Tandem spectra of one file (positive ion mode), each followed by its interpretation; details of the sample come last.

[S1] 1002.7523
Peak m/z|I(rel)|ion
263.239|39|
306.279|1000|C20H36NO+
307.283|184|
426.248|33|
599.503|409|C39H67O4+
600.505|174|
601.519|73|C39H69O4+
695.462|30|
Assignment: C59H105NO9P+; most likely C59H104NO9P as [M+H]+. No structure assigned. Class: Glycerophospholipids. A better scan would help confirm this. Confidence 0.82. Eluted at 577 s.
Ranked candidates for C59H104NO9P [M+H]+: CCCCCC=CCC=CCCCCCCCC(=O)NCCOP(=O)(O)OCC(COC(=O)CCCCCCCC=CCC=CCCCCC)OC(=O)CCCCCCCC=CCC=CCCCCC (0.30); CCCC=CCC=CCCCCCCCC(=O)OCC(COP(=O)(O)OCCNC(=O)CCCCCCCC=CCC=CCCCCC)OC(=O)CCCCCCCCCC=CCC=CCCCCC (0.05); none of these (0.65)

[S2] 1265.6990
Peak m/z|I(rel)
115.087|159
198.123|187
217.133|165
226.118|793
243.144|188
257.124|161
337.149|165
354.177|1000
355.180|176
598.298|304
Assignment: Small ions: 115.087 C5H11N2O+. Eluted at 322 s.

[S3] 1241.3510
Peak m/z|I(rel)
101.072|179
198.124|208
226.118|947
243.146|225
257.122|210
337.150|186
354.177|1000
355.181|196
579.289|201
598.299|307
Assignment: Small ions: 101.072 C4H9N2O+. Eluted at 321 s.

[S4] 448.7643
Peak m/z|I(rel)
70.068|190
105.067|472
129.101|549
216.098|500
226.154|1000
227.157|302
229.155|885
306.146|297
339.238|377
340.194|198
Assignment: Unassigned. Eluted at 221 s.

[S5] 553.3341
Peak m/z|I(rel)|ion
126.057|48|
141.105|46|
195.115|53|
200.140|319|C9H18N3O2+
228.134|89|C10H18N3O3+
229.154|671|C11H21N2O3+
230.153|65|C15H20NO+
326.207|1000|C16H28N3O4+
327.209|241|
328.210|46|
Assignment: Tentatively CCC(C)C(NC(=O)C(N)CC(N)=O)C(=O)N1CCCC1C(=O)N1CCCC1C(=O)NC(CC(C)C)C(=O)O or a related isomer (C26H44N6O7, [M+H]+). Class: Polypeptides. Confidence 0.52. Eluted at 233 s.
Ranked candidates for C26H44N6O7 [M+H]+: CCC(C)C(NC(=O)C(N)CC(N)=O)C(=O)N1CCCC1C(=O)N1CCCC1C(=O)NC(CC(C)C)C(=O)O (0.30); CCC(C)C(NC(=O)C1CCCN1C(=O)C1CCCN1C(=O)C(NC(=O)C(N)CC(N)=O)C(C)CC)C(=O)O (in silico) (0.10); none of these (0.60)

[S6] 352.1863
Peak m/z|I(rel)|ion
86.097|73|C5H12N+
119.047|64|
136.075|1000|C8H10NO+
137.077|107|
193.098|233|C10H13N2O2+ (loss of C7H13NO3)
231.096|56|
259.091|47|
Assignment: Tentatively Tyr-Leu-Gly, CC(C)CC(NC(=O)C(N)Cc1ccc(O)cc1)C(=O)NCC(=O)O or a related isomer (C17H25N3O5, [M+H]+). Confidence 0.52. Eluted at 195 s.
Ranked candidates for C17H25N3O5 [M+H]+: Tyr-Leu-Gly, CC(C)CC(NC(=O)C(N)Cc1ccc(O)cc1)C(=O)NCC(=O)O (0.09); Tyr-Ile-Gly, CCC(C)C(NC(=O)C(N)Cc1ccc(O)cc1)C(=O)NCC(=O)O (0.05); none of these (0.86)

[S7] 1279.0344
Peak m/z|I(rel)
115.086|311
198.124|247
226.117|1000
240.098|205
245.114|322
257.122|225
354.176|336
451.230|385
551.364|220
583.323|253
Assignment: Small ions: 115.086 C5H11N2O+. Eluted at 308 s.

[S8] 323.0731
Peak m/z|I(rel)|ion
73.012|508|
84.045|1000|C4H6NO+
104.983|318|C3H5S2+
120.011|599|C3H6NO2S+
130.050|641|C5H8NO3+ (loss of C6H11NO2S2)
144.066|303|C6H10NO3+ (loss of C5H9NO2S2)
151.983|431|C3H6NO2S2+ (loss of C8H13NO3)
186.021|236|C7H8NO3S+ (loss of C4H11NO2S)
199.071|212|C8H11N2O4+ (loss of C3H8OS2)
249.051|271|
Assignment: Tentatively gamma-glutamyl-S-allylmercaptocysteine, C=CCSSCC(NC(=O)CCC(N)C(=O)O)C(=O)O (C11H18N2O5S2, [M+H]+). Confidence 0.68. Eluted at 160 s.
Ranked candidates for C11H18N2O5S2 [M+H]+: gamma-glutamyl-S-allylmercaptocysteine, C=CCSSCC(NC(=O)CCC(N)C(=O)O)C(=O)O (0.68); none of these (0.32)

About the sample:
Source given for the study: food metagenome
Instrument: maXis
Preparation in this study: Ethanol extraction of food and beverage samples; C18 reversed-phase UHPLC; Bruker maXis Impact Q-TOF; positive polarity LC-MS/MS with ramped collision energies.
Sample metadata: method: C18 RP-UHPLC, Bruker maXis Impact Q-TOF, positive mode LC-MS/MS; extract: ethanol; material: food and beverage
Dataset: Global Foodomics dataset 3500
Tags: food
MassIVE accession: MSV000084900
